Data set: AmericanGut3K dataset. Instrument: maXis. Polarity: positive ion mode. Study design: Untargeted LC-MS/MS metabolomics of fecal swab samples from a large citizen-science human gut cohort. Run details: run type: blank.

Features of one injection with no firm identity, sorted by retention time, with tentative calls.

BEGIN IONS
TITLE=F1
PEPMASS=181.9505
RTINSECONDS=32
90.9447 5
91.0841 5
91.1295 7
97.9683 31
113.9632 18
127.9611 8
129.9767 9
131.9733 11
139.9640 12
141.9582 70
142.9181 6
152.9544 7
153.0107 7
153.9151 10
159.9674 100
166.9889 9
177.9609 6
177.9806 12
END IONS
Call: Likely inorganic or metal-containing ion.

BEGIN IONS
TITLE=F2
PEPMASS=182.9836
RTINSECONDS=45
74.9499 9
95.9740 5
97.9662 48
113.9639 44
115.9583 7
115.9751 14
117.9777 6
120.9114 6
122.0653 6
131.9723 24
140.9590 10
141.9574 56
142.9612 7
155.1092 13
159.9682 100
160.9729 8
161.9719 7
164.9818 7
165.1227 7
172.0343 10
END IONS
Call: Likely inorganic or metal-containing ion.

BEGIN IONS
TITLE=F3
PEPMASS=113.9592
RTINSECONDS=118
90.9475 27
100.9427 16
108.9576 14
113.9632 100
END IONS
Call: Likely inorganic or metal-containing ion.

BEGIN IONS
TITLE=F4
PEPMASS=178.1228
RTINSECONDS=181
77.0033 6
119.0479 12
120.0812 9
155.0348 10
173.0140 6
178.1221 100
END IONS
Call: Ion C11H16NO+, likely [M+H]+ of C11H15NO; structure open.

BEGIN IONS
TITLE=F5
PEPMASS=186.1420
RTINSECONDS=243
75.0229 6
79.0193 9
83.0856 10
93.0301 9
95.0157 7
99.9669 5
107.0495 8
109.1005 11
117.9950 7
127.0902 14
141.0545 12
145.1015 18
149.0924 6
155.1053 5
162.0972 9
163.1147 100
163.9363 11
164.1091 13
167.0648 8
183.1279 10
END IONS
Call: Low-mass fragments fit 145.1015 C11H13+.

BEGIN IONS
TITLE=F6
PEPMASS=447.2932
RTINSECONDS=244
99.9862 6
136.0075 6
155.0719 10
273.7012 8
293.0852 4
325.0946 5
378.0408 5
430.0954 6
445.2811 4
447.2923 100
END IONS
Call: Tentative composition C21H44NaO8+. This ion alone may not settle the call.

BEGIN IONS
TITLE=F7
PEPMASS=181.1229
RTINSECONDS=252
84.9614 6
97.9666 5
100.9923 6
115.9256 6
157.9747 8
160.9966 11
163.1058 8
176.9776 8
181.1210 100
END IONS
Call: Tentative composition C11H17O2+. This scan alone may not settle the call.

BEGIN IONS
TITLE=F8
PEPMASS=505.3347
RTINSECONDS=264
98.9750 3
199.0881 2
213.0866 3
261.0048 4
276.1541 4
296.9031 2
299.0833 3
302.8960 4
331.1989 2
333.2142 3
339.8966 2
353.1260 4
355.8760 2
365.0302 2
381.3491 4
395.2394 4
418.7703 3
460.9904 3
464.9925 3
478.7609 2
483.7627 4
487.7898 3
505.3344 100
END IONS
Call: Tentative composition C26H49O9+. This scan alone may not settle the call.

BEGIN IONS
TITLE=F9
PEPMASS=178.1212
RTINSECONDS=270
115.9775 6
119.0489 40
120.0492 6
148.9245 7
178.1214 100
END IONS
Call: Tentative composition C9H17NNaO+. This scan alone may not settle the call.

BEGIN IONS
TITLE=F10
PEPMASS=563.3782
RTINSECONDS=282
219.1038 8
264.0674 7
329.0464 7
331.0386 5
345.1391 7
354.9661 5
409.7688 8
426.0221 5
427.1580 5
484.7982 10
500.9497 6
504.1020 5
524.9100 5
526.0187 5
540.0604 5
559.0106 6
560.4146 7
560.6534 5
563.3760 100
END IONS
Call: Tentative composition C27H56NaO10+. This ion alone may not settle the call.

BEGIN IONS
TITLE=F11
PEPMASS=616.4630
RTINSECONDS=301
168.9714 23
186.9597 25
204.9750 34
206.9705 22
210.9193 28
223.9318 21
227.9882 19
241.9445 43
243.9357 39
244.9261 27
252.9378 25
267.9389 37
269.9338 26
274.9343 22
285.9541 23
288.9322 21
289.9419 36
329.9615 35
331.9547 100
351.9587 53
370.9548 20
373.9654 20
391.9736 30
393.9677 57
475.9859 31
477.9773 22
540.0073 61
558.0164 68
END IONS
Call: Tentative composition C30H66NO11+. This scan alone may not settle the call. Much of the strong signal is not assigned to this ion.

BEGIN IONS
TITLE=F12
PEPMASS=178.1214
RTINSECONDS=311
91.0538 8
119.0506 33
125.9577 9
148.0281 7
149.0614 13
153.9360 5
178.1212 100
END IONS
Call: Composition C11H16NO+; not identified further. This scan alone may not settle the call.

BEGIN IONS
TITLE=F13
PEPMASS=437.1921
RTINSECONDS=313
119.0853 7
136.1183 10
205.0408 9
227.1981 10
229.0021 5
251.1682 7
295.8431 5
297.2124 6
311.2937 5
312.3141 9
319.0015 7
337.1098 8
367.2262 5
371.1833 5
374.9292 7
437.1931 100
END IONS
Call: Tentative composition C24H30NaO6+. This scan alone may not settle the call.

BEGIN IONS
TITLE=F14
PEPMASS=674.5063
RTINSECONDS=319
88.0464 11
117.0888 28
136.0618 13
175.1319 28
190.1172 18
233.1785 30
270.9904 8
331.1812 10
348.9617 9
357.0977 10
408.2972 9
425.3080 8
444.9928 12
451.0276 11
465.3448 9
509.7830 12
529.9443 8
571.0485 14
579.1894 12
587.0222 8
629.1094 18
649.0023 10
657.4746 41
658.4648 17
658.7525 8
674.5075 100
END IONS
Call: Composition C33H72NO12+; not identified further. This scan alone may not settle the call.

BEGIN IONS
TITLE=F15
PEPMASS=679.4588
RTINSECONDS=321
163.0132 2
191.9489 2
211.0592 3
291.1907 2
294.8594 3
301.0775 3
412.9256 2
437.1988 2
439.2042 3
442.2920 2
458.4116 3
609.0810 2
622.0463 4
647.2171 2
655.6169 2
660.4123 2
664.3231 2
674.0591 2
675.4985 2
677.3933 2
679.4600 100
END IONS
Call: Tentative composition C33H68NaO12+. This ion alone may not settle the call.

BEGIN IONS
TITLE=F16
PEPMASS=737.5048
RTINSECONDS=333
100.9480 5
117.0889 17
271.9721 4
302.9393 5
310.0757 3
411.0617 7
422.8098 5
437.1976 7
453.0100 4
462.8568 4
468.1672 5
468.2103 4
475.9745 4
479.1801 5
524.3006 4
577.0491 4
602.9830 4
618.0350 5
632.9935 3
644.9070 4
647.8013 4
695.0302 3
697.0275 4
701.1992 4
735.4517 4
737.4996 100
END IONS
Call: Tentative composition C36H74NaO13+. This ion alone may not settle the call.

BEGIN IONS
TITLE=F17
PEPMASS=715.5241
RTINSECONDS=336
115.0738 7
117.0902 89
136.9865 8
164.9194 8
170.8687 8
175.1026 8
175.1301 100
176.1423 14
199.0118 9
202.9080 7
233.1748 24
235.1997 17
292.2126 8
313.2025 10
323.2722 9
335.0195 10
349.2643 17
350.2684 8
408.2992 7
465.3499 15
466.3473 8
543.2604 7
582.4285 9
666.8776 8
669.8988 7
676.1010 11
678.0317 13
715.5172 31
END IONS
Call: Composition C36H75O13+; not identified further. This scan alone may not settle the call.

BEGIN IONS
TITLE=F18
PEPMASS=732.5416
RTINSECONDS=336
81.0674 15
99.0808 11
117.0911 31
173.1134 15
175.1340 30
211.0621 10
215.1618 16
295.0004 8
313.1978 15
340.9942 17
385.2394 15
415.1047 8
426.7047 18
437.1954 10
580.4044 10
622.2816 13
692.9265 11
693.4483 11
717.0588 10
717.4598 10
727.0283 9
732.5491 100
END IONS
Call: Tentative composition C36H78NO13+. This scan alone may not settle the call.

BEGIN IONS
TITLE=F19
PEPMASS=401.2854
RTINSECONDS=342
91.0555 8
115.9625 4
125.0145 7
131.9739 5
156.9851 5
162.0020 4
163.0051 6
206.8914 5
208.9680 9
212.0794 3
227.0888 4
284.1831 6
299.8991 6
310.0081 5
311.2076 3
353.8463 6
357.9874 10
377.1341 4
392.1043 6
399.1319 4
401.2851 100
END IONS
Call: Tentative composition C20H42NaO6+. This ion alone may not settle the call.
